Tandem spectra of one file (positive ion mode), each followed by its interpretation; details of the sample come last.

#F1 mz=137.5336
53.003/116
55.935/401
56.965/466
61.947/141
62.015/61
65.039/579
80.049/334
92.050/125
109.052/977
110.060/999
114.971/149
Not annotated. RT 262 s.

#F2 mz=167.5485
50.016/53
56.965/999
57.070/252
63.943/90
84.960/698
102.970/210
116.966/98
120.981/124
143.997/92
Likely inorganic or metal-containing ion. Estimated probability 0.80. RT 263 s.

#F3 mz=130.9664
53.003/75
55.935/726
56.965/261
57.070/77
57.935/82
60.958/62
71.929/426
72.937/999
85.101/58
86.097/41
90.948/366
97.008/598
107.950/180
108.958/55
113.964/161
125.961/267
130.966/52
Likely inorganic or metal-containing ion. Estimated probability 0.80. RT 264 s.

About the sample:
Organism or sample type: Homo sapiens
Instrument: Q Exactive
Material: plasma
Clinical group: first episode psychosis
Project: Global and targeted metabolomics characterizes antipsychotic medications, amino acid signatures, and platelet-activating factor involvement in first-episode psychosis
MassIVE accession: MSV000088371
